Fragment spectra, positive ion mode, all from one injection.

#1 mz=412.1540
104.1067	167 = C5H14NO+
141.0656	138 = C6H9N2O2+
160.0426	816 = C6H10NO2S+
184.0730	145 = C9H12O4+•
208.0967	259 = C11H14NO3+
236.0915	186 = C12H14NO4+
255.0434	121 = C10H11N2O4S+
261.0901	95 = C10H17N2O4S+
263.1025	208 = C13H15N2O4+
349.0851	999 = C16H17N2O5S+
349.1223	103 = C17H21N2O4S+
365.1478	220
366.1519	100
395.1264	213 = C18H23N2O6S+
-> Likely formula C18H22N2O6S ([M+NH4]+, ion C18H26N3O6S+). Estimated probability 0.89. Collision energy 25.

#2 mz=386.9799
105.0336	119 = C7H5O+
166.9791	38
167.9870	54
193.9662	54
194.9740	691
211.9768	207
212.9848	336
220.9532	190 = C9H4Cl2NaO+
238.9638	999 = C9H6Cl2NaO2+
239.9667	55
256.9743	43
299.0001	62 = C15H10Cl2NaO+
324.9793	185 = C16H8Cl2NaO2+
342.9897	77 = C16H10Cl2NaO3+
-> Ion formula probably C17H10Cl2NaO5+. Estimated probability 0.56. Collision energy 30.

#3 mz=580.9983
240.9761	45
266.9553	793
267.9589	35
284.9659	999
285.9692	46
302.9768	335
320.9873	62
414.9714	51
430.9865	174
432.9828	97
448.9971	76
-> Reads as inorganic or metal-containing ion. Estimated probability 0.80. Collision energy 30.

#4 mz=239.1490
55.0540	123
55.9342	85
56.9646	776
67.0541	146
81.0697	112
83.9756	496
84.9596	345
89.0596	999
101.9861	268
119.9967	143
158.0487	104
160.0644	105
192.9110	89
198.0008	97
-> Tentatively pentaethylene glycol, OCCOCCOCCOCCOCCO or a related isomer (C10H22O6, [M+H]+). Much of the strong signal is not assigned to this ion. Collision energy 50.

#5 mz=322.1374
62.9820	7
154.0839	11 = C6H13NNaO2+
191.0429	12 = C7H8N2NaO3+
209.0534	215 = C7H10N2NaO4+
210.0570	9
280.9849	20
322.1374	999 = C13H21N3NaO5+ precursor
-> Likely formula C13H21N3O5 ([M+Na]+, ion C13H21N3NaO5+). Estimated probability 0.89. Collision energy 20.

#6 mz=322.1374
62.9820	34
132.9696	30
191.0428	33
209.0534	999 = C7H10N2NaO4+
210.0570	39
237.9797	41
322.1373	565 = C13H21N3NaO5+ precursor
-> Likely formula C13H21N3O5 ([M+Na]+, ion C13H21N3NaO5+). Estimated probability 0.89. Collision energy 30.

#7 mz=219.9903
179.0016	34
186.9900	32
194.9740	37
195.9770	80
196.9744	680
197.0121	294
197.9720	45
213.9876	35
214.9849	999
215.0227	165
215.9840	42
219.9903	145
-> Reads as inorganic or metal-containing ion. Estimated probability 0.80. Collision energy 20.

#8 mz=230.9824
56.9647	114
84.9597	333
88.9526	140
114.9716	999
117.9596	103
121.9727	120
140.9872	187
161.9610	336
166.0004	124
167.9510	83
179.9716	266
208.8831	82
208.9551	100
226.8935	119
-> Reads as inorganic or metal-containing ion. Estimated probability 0.80. Collision energy 25.

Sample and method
Study organism: Homo sapiens
Dataset: Recurrent unidentified spectra of human plasma (consensus spectra)
